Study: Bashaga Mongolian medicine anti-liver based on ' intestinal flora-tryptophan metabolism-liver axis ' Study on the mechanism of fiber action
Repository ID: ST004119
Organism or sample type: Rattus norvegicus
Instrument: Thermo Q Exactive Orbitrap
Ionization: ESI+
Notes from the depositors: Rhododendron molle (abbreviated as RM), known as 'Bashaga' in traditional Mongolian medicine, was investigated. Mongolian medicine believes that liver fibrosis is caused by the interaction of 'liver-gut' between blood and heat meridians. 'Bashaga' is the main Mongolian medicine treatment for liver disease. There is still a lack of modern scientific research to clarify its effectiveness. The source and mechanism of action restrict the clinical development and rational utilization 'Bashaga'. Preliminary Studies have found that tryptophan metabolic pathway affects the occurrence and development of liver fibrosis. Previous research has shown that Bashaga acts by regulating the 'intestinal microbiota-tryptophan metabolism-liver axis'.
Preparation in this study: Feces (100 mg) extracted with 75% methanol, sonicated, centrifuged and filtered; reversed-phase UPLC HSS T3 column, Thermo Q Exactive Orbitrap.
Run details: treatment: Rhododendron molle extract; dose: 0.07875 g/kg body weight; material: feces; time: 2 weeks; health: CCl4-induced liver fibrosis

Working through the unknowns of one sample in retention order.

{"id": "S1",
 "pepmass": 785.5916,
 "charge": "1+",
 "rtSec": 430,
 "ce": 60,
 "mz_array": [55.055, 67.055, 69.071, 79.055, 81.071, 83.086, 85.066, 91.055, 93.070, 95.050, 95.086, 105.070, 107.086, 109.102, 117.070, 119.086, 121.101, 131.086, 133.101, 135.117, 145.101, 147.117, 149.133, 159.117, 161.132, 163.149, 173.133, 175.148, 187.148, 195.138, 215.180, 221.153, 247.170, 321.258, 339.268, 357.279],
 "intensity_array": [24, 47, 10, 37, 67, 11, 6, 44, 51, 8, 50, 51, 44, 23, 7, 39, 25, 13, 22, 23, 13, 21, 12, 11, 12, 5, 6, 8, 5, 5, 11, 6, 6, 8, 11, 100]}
Ion formula C48H81O8+; adduct and structure open. (p = 1.00).
Candidates for C24H40O4 [2M+H]+, with the chance of each: Deoxycholic acid, CC(CCC(=O)O)C1CCC2C3CCC4CC(O)CCC4(C)C3CC(O)C12C: 30% | ChenoDeoxyCholic acid, CC(CCC(=O)O)C1CCC2C3C(O)CC4CC(O)CCC4(C)C3CCC12C: 4% | not listed: 66%
Peaks: 55.055: C4H7+ | 67.055: C5H7+ | 69.071: C5H9+ | 79.055: C6H7+ | 81.071: C6H9+ | 83.086: C6H11+ | 85.066: C5H9O+ | 91.055: C7H7+ | 93.070: C7H9+ | 95.050: C6H7O+ | 95.086: C7H11+ | 105.070: C8H9+ | 107.086: C8H11+ | 109.102: C8H13+ | 117.070: C9H9+ | 119.086: C9H11+ | 121.101: C9H13+ | 131.086: C10H11+ | 133.101: C10H13+ | 135.117: C10H15+ | 145.101: C11H13+ | 147.117: C11H15+ | 149.133: C11H17+ | 159.117: C12H15+ | 161.132: C12H17+ | 163.149: C12H19+ | 173.133: C13H17+ | 175.148: C13H19+ | 187.148: C14H19+ | 215.180: C16H23+ | 247.170: C16H23O2+

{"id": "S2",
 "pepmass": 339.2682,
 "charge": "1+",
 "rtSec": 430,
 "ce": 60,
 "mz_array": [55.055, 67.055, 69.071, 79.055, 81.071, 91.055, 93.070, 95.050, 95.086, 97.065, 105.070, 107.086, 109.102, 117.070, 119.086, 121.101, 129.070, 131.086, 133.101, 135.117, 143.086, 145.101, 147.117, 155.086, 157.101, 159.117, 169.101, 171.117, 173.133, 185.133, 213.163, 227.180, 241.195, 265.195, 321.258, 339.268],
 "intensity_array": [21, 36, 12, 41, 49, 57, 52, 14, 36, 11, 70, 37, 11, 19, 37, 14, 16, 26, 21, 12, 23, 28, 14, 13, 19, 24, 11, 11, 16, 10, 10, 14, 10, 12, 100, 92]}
Ion formula C24H35O+; adduct and structure open. (p = 0.97).
Peaks: 55.055: C4H7+ | 67.055: C5H7+ | 69.071: C5H9+ | 79.055: C6H7+ | 81.071: C6H9+ | 91.055: C7H7+ | 93.070: C7H9+ | 95.050: C6H7O+ | 95.086: C7H11+ | 97.065: C6H9O+ | 105.070: C8H9+ | 107.086: C8H11+ | 109.102: C8H13+ | 117.070: C9H9+ | 119.086: C9H11+ | 121.101: C9H13+ | 129.070: C10H9+ | 131.086: C10H11+ | 133.101: C10H13+ | 135.117: C10H15+ | 143.086: C11H11+ | 145.101: C11H13+ | 147.117: C11H15+ | 155.086: C12H11+ | 157.101: C12H13+ | 159.117: C12H15+ | 169.101: C13H13+ | 171.117: C13H15+ | 173.133: C13H17+ | 185.133: C14H17+ | 227.180: C17H23+ | 241.195: C18H25+ | 339.268: C24H35O+ precursor

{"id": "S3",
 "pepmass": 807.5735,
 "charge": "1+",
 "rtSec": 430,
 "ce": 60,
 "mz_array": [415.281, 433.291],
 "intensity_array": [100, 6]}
Best ion formula, uncertain: C48H80NaO8+.

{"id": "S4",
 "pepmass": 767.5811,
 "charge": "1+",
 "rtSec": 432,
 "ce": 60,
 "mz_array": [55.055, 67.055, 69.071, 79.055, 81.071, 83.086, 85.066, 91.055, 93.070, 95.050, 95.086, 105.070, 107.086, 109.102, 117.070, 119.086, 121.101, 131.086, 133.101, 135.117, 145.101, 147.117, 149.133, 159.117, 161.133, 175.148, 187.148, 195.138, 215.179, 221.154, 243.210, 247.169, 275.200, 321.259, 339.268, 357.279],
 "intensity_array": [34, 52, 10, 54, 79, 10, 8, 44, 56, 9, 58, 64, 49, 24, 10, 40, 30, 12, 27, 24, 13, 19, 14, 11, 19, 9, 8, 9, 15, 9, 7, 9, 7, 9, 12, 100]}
Ion formula C48H79O7+; adduct and structure open. Another ion of the same compound would help confirm this. (p = 0.98).
Peaks: 55.055: C4H7+ | 67.055: C5H7+ | 69.071: C5H9+ | 79.055: C6H7+ | 81.071: C6H9+ | 83.086: C6H11+ | 85.066: C5H9O+ | 91.055: C7H7+ | 93.070: C7H9+ | 95.050: C6H7O+ | 95.086: C7H11+ | 105.070: C8H9+ | 107.086: C8H11+ | 109.102: C8H13+ | 117.070: C9H9+ | 119.086: C9H11+ | 121.101: C9H13+ | 131.086: C10H11+ | 133.101: C10H13+ | 135.117: C10H15+ | 145.101: C11H13+ | 147.117: C11H15+ | 149.133: C11H17+ | 159.117: C12H15+ | 161.133: C12H17+ | 187.148: C14H19+ | 195.138: C12H19O2+ | 221.154: C14H21O2+ | 321.259: C24H33+

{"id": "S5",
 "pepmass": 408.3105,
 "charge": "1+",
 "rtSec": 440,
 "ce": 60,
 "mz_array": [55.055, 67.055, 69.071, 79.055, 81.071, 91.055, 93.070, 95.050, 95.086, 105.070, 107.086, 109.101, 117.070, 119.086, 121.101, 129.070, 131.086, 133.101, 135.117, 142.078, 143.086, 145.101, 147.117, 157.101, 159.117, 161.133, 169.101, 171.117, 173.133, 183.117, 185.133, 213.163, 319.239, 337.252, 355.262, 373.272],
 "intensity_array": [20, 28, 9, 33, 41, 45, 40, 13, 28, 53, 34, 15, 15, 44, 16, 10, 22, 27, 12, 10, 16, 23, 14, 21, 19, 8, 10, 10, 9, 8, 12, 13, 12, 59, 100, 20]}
Ion formula C24H42NO4+; adduct and structure open. (p = 1.00).
Candidates for C24H38O4 [M+NH4]+, with the chance of each: Apocholic acid, CC(CCC(=O)O)C1CCC2=C3CCC4CC(O)CCC4(C)C3CC(O)C21C: 20% | 7alpha-hydroxy-3-oxo-5beta-cholan-24-oate, CC(CCC(=O)O)C1CCC2C3C(O)CC4CC(=O)CCC4(C)C3CCC12C: 9% | not listed: 71%
Peaks: 55.055: C4H7+ | 67.055: C5H7+ | 69.071: C5H9+ | 79.055: C6H7+ | 81.071: C6H9+ | 91.055: C7H7+ | 93.070: C7H9+ | 95.050: C6H7O+ | 95.086: C7H11+ | 105.070: C8H9+ | 107.086: C8H11+ | 109.101: C8H13+ | 117.070: C9H9+ | 119.086: C9H11+ | 121.101: C9H13+ | 129.070: C10H9+ | 131.086: C10H11+ | 133.101: C10H13+ | 135.117: C10H15+ | 142.078: C11H10+• | 143.086: C11H11+ | 145.101: C11H13+ | 147.117: C11H15+ | 157.101: C12H13+ | 159.117: C12H15+ | 161.133: C12H17+ | 171.117: C13H15+ | 173.133: C13H17+ | 183.117: C14H15+ | 185.133: C14H17+

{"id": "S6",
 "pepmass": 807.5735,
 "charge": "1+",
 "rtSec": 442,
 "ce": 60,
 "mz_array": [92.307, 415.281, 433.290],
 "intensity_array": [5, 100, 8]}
Ion formula C48H80NaO8+; adduct and structure open. This scan alone may not settle the call.

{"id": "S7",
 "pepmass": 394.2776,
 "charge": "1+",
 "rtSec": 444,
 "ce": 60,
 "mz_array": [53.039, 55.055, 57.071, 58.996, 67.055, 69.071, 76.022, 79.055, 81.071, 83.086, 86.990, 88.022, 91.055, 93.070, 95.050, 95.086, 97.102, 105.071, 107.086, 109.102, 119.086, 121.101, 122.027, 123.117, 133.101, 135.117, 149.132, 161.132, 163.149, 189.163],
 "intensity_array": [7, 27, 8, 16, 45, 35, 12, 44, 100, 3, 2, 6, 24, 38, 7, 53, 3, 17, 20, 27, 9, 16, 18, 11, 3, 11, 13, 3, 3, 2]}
[M+H]+ of C23H39NO2S; best candidate, uncertain: S-geranylgeranyl-cysteine, CC(C)=CCCC(C)=CCCC(C)=CCCC(C)=CCSCC(N)C(=O)O. (p = 0.56).
Candidates for C23H39NO2S [M+H]+, with the chance of each: S-geranylgeranyl-cysteine, CC(C)=CCCC(C)=CCCC(C)=CCCC(C)=CCSCC(N)C(=O)O: 56% | CC(C)=CCCC(C)=CCC(C=C(C)CCC=C(C)C)SCC(N)C(=O)O: 6% | CC(C)=CCCC(C)=CCCC(C)=CCCC(C)=CCNC(CS)C(=O)O: 5% | CC(C)=CCCC(C)=CCCC(C)=CCCC(C)=CCOC(=O)C(N)CS: 3% | not listed: 30%
Peaks: 53.039: C4H5+ | 55.055: C4H7+ | 57.071: C4H9+ | 58.996: C2H3S+ | 67.055: C5H7+ | 69.071: C5H9+ | 76.022: C2H6NS+ | 79.055: C6H7+ | 81.071: C6H9+ | 88.022: C3H6NS+ | 91.055: C7H7+ | 93.070: C7H9+ | 95.050: C6H7O+ | 95.086: C7H11+ | 105.071: C8H9+ | 107.086: C8H11+ | 109.102: C8H13+ | 119.086: C9H11+ | 121.101: C9H13+ | 122.027: C3H8NO2S+ | 123.117: C9H15+ | 135.117: C10H15+ | 149.132: C11H17+

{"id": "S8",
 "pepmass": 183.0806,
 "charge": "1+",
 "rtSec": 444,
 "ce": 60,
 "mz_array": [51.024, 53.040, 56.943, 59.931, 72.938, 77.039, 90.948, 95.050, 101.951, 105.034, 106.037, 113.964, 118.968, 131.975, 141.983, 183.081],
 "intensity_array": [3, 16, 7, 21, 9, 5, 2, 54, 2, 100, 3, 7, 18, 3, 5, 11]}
[M+H]+ of C13H10O, probably Benzophenone, O=C(c1ccccc1)c1ccccc1. (p = 0.89).
Candidates for C13H10O [M+H]+, with the chance of each: Benzophenone, O=C(c1ccccc1)c1ccccc1: 89% | not listed: 11%
Peaks: 53.040: C4H5+ | 77.039: C6H5+ phenyl | 95.050: C6H7O+ | 105.034: C7H5O+ benzoyl | 183.081: C13H11O+ precursor

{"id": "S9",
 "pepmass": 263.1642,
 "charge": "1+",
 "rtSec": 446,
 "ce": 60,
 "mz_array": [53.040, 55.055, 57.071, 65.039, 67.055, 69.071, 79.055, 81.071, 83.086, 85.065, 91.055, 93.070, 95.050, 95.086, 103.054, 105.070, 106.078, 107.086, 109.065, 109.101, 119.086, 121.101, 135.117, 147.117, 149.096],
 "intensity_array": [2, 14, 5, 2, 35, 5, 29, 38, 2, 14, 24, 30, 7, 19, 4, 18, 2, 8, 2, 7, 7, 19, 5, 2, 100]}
C16H23O3+; most likely C16H22O3 as [M+H]+. No structure assigned. (p = 0.86) The spectrum may be mixed.
Peaks: 55.055: C4H7+ | 57.071: C4H9+ | 67.055: C5H7+ | 69.071: C5H9+ | 79.055: C6H7+ | 81.071: C6H9+ | 85.065: C5H9O+ | 91.055: C7H7+ | 93.070: C7H9+ | 95.050: C6H7O+ | 95.086: C7H11+ | 105.070: C8H9+ | 107.086: C8H11+ | 109.101: C8H13+ | 119.086: C9H11+ | 121.101: C9H13+ | 135.117: C10H15+ | 149.096: C10H13O+

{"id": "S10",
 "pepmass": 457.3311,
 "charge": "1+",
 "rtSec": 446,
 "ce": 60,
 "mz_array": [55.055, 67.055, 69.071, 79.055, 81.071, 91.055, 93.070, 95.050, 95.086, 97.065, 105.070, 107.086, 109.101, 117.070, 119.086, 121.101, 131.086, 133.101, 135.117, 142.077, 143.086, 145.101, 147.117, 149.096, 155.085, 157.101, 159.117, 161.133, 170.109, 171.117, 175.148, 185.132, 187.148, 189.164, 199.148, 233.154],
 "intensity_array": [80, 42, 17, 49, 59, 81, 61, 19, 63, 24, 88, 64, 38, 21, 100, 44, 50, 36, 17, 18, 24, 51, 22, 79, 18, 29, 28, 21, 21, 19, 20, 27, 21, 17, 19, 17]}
C29H45O4+; most likely C29H44O4 as [M+H]+. No structure assigned. (p = 0.88).
Candidates for C29H44O4 [M+H]+, with the chance of each: 30-Norhederagenin, C=C1CCC2(C(=O)O)CCC3(C)C(=CCC4C5(C)CCC(O)C(C)(CO)C5CCC43C)C2C1: 9% | CC1=C2C3=CCC4C5(C)CC(O)C(O)C(C)C5CCC4(C)C3(C)CCC2(C(=O)O)CCC1C: 4% | not listed: 87%
Peaks: 55.055: C4H7+ | 67.055: C5H7+ | 69.071: C5H9+ | 79.055: C6H7+ | 81.071: C6H9+ | 91.055: C7H7+ | 93.070: C7H9+ | 95.050: C6H7O+ | 95.086: C7H11+ | 97.065: C6H9O+ | 105.070: C8H9+ | 107.086: C8H11+ | 109.101: C8H13+ | 117.070: C9H9+ | 119.086: C9H11+ | 121.101: C9H13+ | 131.086: C10H11+ | 133.101: C10H13+ | 135.117: C10H15+ | 142.077: C11H10+• | 143.086: C11H11+ | 145.101: C11H13+ | 149.096: C10H13O+ | 155.085: C12H11+ | 157.101: C12H13+ | 161.133: C12H17+ | 170.109: C13H14+• | 171.117: C13H15+ | 175.148: C13H19+ | 187.148: C14H19+ | 189.164: C14H21+ | 233.154: C15H21O2+

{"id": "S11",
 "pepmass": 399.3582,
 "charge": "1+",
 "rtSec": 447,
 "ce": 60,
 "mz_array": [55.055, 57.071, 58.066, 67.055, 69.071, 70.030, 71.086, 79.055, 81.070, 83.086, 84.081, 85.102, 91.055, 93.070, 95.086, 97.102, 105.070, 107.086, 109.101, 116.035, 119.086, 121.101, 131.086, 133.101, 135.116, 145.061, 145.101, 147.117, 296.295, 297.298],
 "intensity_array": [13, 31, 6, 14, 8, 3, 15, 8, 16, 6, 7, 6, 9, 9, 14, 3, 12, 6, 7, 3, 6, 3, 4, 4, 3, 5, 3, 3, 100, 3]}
Ion formula C23H47N2O3+; adduct and structure open. (p = 0.99).
Peaks: 55.055: C4H7+ | 57.071: C4H9+ | 58.066: C3H8N+ | 67.055: C5H7+ | 69.071: C5H9+ | 71.086: C5H11+ | 79.055: C6H7+ | 81.070: C6H9+ | 83.086: C6H11+ | 84.081: C5H10N+ | 85.102: C6H13+ | 91.055: C7H7+ | 93.070: C7H9+ | 95.086: C7H11+ | 105.070: C8H9+ | 107.086: C8H11+ | 109.101: C8H13+ | 119.086: C9H11+ | 145.061: C5H9N2O3+

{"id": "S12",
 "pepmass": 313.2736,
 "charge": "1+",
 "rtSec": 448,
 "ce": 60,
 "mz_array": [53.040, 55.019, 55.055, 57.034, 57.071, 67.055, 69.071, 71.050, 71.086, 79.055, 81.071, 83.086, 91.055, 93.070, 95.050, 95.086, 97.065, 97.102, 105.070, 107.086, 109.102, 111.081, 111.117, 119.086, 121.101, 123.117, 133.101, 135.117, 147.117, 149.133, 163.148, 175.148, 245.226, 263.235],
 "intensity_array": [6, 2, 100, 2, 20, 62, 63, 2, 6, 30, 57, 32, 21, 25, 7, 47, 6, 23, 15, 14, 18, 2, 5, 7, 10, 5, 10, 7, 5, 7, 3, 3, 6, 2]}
Tentatively the lipid FA 18:1;O methyl ester (C19H36O3, [M+H]+). (p = 0.85).
Peaks: 53.040: C4H5+ | 55.055: C4H7+ | 57.071: C4H9+ | 67.055: C5H7+ | 69.071: C5H9+ | 71.086: C5H11+ | 79.055: C6H7+ | 81.071: C6H9+ | 83.086: C6H11+ | 91.055: C7H7+ | 93.070: C7H9+ | 95.050: C6H7O+ | 95.086: C7H11+ | 97.065: C6H9O+ | 97.102: C7H13+ | 105.070: C8H9+ | 107.086: C8H11+ | 109.102: C8H13+ | 111.117: C8H15+ | 119.086: C9H11+ | 121.101: C9H13+ | 123.117: C9H15+ | 133.101: C10H13+ | 135.117: C10H15+ | 147.117: C11H15+ | 149.133: C11H17+

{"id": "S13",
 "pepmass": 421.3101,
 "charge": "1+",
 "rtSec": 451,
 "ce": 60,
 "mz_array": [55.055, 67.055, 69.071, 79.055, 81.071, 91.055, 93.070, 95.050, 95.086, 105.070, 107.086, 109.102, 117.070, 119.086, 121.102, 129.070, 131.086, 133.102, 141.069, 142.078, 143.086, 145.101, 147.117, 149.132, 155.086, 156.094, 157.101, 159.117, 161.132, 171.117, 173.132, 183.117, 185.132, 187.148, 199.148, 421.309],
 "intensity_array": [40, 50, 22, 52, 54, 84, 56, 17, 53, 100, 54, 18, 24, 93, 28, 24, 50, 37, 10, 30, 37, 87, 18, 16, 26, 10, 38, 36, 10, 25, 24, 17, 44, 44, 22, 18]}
Best ion formula, uncertain: C29H41O2+. (p = 0.78).
Peaks: 55.055: C4H7+ | 67.055: C5H7+ | 69.071: C5H9+ | 79.055: C6H7+ | 81.071: C6H9+ | 91.055: C7H7+ | 93.070: C7H9+ | 95.050: C6H7O+ | 95.086: C7H11+ | 105.070: C8H9+ | 107.086: C8H11+ | 109.102: C8H13+ | 117.070: C9H9+ | 119.086: C9H11+ | 121.102: C9H13+ | 129.070: C10H9+ | 131.086: C10H11+ | 133.102: C10H13+ | 142.078: C11H10+• | 143.086: C11H11+ | 145.101: C11H13+ | 147.117: C11H15+ | 149.132: C11H17+ | 155.086: C12H11+ | 156.094: C12H12+• | 157.101: C12H13+ | 159.117: C12H15+ | 171.117: C13H15+ | 173.132: C13H17+ | 183.117: C14H15+ | 187.148: C14H19+ | 421.309: C29H41O2+ precursor

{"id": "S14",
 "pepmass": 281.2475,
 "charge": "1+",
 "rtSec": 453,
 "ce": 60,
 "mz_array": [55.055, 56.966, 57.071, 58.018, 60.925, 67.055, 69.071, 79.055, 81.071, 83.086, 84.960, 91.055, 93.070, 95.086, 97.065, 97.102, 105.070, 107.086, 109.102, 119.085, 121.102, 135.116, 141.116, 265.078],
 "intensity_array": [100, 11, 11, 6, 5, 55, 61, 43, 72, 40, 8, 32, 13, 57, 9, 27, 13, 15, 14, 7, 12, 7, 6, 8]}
Ion formula C18H33O2+; adduct and structure open. Class: Fatty Acyls. (p = 1.00).
Peaks: 55.055: C4H7+ | 57.071: C4H9+ | 67.055: C5H7+ | 69.071: C5H9+ | 79.055: C6H7+ | 81.071: C6H9+ | 83.086: C6H11+ | 91.055: C7H7+ | 93.070: C7H9+ | 95.086: C7H11+ | 97.065: C6H9O+ | 97.102: C7H13+ | 105.070: C8H9+ | 107.086: C8H11+ | 109.102: C8H13+ | 119.085: C9H11+ | 121.102: C9H13+

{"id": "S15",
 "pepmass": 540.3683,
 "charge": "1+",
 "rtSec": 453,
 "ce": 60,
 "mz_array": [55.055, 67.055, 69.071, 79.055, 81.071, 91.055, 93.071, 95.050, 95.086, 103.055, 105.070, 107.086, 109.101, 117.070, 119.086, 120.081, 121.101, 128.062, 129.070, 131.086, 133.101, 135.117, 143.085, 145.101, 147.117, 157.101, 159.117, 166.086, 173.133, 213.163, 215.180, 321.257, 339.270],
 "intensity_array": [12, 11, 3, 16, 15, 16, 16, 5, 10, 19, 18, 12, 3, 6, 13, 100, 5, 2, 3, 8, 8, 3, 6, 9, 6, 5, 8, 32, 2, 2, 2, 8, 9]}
[M+H]+ of C33H49NO5; probably Phe-DCA, CC(CCC(=O)NC(Cc1ccccc1)C(=O)O)C1CCC2C3CCC4CC(O)CCC4(C)C3CC(O)C12C or a near isomer. Class: Steroids and steroid derivatives. (p = 0.81).
Candidates for C33H49NO5 [M+H]+, with the chance of each: Phe-DCA, CC(CCC(=O)NC(Cc1ccccc1)C(=O)O)C1CCC2C3CCC4CC(O)CCC4(C)C3CC(O)C12C: 22% | Phenylalanine conjugated chenodeoxycholic acid, CC(CCC(=O)NC(Cc1ccccc1)C(=O)O)C1CCC2C3C(O)CC4CC(O)CCC4(C)C3CCC12C: 4% | not listed: 74%
Peaks: 55.055: C4H7+ | 67.055: C5H7+ | 79.055: C6H7+ | 81.071: C6H9+ | 91.055: C7H7+ | 93.071: C7H9+ | 95.050: C6H7O+ | 95.086: C7H11+ | 103.055: C8H7+ | 105.070: C8H9+ | 107.086: C8H11+ | 117.070: C9H9+ | 119.086: C9H11+ | 120.081: C8H10N+ | 121.101: C9H13+ | 131.086: C10H11+ | 133.101: C10H13+ | 143.085: C11H11+ | 145.101: C11H13+ | 147.117: C11H15+ | 157.101: C12H13+ | 159.117: C12H15+ | 166.086: C9H12NO2+ | 339.270: C24H35O+

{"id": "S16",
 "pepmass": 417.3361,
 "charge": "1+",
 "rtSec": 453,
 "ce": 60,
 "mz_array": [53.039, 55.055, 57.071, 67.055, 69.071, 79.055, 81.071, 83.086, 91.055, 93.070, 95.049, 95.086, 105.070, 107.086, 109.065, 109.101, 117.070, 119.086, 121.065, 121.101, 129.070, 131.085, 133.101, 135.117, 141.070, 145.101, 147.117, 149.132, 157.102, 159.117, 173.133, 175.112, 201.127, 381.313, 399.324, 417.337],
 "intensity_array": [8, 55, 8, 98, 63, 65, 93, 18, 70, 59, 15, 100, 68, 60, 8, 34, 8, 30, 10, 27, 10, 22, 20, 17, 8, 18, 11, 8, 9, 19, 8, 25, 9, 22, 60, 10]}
C27H45O3+; most likely C27H44O3 as [M+H]+. No structure assigned. (p = 0.74).
Candidates for C27H44O3 [M+H]+, with the chance of each: Calcitriol, C=C1C(=CC=C2CCCC3(C)C2CCC3C(C)CCCC(C)(C)O)CC(O)CC1O: 18% | Secalciferol, C=C1CCC(O)CC1=CC=C1CCCC2(C)C1CCC2C(C)CCC(O)C(C)(C)O: 9% | 3beta,26-dihydroxycholest-5-en-7-one, CC(CO)CCCC(C)C1CCC2C3C(=O)C=C4CC(O)CCC4(C)C3CCC12C: 7% | CCC1(O)CCC2(C)C(=CC(=O)C3C2CCC2(C)C(CCCC(C)(C)O)CCC32)C1: 6% | 7-keto-25-hydroxycholesterol, CC(CCCC(C)(C)O)C1CCC2C3C(=O)C=C4CC(O)CCC4(C)C3CCC12C: 5% | not listed: 55%
Peaks: 53.039: C4H5+ | 55.055: C4H7+ | 57.071: C4H9+ | 67.055: C5H7+ | 69.071: C5H9+ | 79.055: C6H7+ | 81.071: C6H9+ | 83.086: C6H11+ | 91.055: C7H7+ | 93.070: C7H9+ | 95.049: C6H7O+ | 95.086: C7H11+ | 105.070: C8H9+ | 107.086: C8H11+ | 109.065: C7H9O+ | 109.101: C8H13+ | 117.070: C9H9+ | 119.086: C9H11+ | 121.065: C8H9O+ | 121.101: C9H13+ | 129.070: C10H9+ | 131.085: C10H11+ | 133.101: C10H13+ | 135.117: C10H15+ | 141.070: C11H9+ | 145.101: C11H13+ | 147.117: C11H15+ | 157.102: C12H13+ | 159.117: C12H15+ | 173.133: C13H17+ | 417.337: C27H45O3+ precursor
